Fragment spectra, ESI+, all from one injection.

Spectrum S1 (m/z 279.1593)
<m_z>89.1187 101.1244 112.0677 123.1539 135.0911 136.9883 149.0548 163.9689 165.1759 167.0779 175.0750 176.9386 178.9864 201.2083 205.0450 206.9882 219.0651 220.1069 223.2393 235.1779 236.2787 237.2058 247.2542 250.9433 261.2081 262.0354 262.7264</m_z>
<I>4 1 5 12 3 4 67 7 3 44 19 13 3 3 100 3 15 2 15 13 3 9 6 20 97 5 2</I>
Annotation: Best ion formula, uncertain: C16H23O4+. Some main peaks are unassigned, so the spectrum may be mixed. Retention time: 31.6 min.

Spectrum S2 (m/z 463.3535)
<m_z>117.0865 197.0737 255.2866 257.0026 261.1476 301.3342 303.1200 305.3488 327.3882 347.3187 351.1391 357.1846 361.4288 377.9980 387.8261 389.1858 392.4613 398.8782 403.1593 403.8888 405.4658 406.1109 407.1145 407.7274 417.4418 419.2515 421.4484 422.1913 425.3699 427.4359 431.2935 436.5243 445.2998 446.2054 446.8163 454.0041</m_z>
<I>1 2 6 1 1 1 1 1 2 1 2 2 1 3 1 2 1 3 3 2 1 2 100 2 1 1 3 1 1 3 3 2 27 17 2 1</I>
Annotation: Best ion formula, uncertain: C27H47N2O4+. This scan alone may not settle the call. Some main peaks are unassigned, so the spectrum may be mixed. Retention time: 31.6 min.

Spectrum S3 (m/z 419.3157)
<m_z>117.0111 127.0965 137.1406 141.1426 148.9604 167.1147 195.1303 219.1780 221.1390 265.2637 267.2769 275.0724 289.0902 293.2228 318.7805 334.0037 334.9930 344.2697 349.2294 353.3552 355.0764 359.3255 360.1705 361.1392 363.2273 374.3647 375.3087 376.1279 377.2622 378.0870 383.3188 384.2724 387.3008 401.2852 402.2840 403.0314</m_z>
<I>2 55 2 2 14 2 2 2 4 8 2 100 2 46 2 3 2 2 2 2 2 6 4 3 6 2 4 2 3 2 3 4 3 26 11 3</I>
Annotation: The ion is C26H43O4+. This scan alone may not settle the call. Some main peaks are unassigned, so the spectrum may be mixed. Retention time: 31.7 min.

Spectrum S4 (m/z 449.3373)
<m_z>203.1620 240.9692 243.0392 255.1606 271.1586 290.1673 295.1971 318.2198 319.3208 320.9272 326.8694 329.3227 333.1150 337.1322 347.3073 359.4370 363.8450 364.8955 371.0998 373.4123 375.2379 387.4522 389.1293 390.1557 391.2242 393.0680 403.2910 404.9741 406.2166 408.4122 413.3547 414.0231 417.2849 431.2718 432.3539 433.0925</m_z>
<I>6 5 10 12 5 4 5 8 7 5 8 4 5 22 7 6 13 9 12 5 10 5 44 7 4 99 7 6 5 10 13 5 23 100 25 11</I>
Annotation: Best ion formula, uncertain: C26H45N2O4+. This scan alone may not settle the call. Retention time: 31.7 min.

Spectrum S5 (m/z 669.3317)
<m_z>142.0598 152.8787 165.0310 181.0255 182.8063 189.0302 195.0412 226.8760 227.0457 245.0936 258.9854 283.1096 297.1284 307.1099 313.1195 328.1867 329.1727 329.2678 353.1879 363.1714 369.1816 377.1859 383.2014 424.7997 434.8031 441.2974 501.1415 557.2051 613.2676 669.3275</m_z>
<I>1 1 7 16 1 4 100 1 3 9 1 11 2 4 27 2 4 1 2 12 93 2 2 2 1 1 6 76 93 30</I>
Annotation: Neutral losses: C4H8 to 613.2676. Candidate ion formulas, none certain: C41H46N2NaO5+ (score 0.15, explains 96%). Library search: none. Retention time: 31.8 min.

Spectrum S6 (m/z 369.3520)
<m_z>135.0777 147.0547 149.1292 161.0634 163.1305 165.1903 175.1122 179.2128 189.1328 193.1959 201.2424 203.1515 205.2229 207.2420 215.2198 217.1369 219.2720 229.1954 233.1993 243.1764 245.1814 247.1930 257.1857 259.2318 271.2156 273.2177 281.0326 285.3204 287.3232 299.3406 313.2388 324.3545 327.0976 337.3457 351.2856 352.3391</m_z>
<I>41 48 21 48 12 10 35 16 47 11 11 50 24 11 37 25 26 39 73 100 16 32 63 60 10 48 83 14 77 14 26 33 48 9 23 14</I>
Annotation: The ion is C27H45+. This scan alone may not settle the call. Some main peaks are unassigned, so the spectrum may be mixed. Retention time: 32.0 min.

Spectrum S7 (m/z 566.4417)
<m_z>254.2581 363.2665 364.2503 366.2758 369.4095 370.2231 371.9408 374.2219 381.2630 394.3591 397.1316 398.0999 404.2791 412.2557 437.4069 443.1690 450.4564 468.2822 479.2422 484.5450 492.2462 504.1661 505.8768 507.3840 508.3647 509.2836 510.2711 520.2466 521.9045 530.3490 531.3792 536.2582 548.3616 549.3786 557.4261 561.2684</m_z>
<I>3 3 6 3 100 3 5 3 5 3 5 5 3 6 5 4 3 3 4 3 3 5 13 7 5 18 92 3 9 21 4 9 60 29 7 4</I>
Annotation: Best ion formula, uncertain: C33H60NO6+. Retention time: 32.0 min.

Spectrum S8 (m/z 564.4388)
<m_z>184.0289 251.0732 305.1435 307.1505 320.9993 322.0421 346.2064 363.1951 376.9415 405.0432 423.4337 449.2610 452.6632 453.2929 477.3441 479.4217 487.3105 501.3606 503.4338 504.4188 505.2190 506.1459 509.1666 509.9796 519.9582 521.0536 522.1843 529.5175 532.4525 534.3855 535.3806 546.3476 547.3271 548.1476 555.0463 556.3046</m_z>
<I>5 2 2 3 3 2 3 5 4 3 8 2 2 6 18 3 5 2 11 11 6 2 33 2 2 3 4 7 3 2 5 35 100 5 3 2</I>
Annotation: The ion is C30H63NO6P+. This scan alone may not settle the call. Some main peaks are unassigned, so the spectrum may be mixed. Retention time: 32.1 min.

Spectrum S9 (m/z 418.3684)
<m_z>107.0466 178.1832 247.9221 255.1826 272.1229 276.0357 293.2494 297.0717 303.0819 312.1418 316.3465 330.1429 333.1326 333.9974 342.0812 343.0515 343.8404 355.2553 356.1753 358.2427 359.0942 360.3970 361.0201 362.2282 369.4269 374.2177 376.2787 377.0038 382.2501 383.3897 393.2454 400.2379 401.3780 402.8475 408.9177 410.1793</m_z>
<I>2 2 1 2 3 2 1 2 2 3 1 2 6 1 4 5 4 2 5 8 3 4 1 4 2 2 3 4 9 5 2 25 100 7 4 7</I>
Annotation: Best ion formula, uncertain: C27H48NO2+. Some main peaks are unassigned, so the spectrum may be mixed. Retention time: 32.2 min.

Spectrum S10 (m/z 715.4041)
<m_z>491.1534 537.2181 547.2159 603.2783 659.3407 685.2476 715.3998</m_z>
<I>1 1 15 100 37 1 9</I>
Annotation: Neutral losses: C4H8 to 659.3407. Candidate ion formulas, none certain: C40H59O11+ (score 0.19, explains 90%); C33H64O14P+ (score 0.18, explains 90%). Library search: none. Retention time: 32.2 min.

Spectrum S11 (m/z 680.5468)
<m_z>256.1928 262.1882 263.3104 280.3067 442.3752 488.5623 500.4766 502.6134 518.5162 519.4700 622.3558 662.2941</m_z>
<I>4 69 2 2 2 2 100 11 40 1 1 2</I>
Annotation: The ion is C40H74NO7+. This scan alone may not settle the call. Retention time: 32.3 min.

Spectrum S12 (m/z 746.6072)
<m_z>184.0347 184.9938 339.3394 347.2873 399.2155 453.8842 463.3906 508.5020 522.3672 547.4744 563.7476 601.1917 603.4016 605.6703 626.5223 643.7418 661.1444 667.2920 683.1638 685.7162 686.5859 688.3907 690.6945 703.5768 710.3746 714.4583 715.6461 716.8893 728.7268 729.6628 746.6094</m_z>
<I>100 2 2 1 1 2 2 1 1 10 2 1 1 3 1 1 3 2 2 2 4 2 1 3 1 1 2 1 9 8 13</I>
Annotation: Best ion formula, uncertain: C42H85NO7P+. This scan alone may not settle the call. Some main peaks are unassigned, so the spectrum may be mixed. Retention time: 32.3 min.

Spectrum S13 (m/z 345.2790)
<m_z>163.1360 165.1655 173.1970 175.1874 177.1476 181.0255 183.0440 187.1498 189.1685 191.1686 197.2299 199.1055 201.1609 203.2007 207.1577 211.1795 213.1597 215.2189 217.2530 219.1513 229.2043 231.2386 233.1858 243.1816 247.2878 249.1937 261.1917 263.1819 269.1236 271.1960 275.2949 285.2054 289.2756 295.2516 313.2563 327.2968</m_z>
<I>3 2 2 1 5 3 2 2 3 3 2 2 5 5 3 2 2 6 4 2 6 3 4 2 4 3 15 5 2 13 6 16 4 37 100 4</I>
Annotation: The ion is C23H37O2+. This scan alone may not settle the call. Some main peaks are unassigned, so the spectrum may be mixed. Retention time: 32.4 min.

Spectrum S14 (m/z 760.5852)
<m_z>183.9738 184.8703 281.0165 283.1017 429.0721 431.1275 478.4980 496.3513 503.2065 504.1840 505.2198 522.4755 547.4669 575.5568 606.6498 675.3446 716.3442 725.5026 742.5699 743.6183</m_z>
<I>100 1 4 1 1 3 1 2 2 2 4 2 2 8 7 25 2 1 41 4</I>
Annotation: The ion is C42H83NO8P+. This scan alone may not settle the call. Some main peaks are unassigned, so the spectrum may be mixed. Retention time: 32.6 min.

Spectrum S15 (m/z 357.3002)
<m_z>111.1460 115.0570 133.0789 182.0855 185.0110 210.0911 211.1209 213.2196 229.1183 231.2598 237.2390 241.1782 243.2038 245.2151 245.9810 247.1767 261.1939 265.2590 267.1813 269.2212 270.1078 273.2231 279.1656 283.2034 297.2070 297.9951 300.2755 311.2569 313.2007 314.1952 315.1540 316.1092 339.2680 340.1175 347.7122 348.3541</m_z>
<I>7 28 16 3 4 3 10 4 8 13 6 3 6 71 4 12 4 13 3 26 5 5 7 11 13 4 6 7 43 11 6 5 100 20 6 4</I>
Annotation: Best ion formula, uncertain: C21H41O4+. This scan alone may not settle the call. Some main peaks are unassigned, so the spectrum may be mixed. Retention time: 32.7 min.

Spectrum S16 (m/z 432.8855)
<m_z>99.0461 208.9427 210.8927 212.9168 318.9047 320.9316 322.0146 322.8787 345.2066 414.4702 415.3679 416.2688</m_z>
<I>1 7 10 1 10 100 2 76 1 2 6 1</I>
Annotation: Reads as inorganic or metal-containing ion. This scan alone may not settle the call. Estimated probability 0.78. Retention time: 32.7 min.

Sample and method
Organism or sample type: Homo sapiens
Instrument: LTQ Orbitrap Velos
Time: 36 h
Method: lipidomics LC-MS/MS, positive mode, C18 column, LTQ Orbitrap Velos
Treatment: mock infection
Extract: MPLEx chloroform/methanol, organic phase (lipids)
Strain: Calu-3
Material: cultured lung cells, lipid extract
Data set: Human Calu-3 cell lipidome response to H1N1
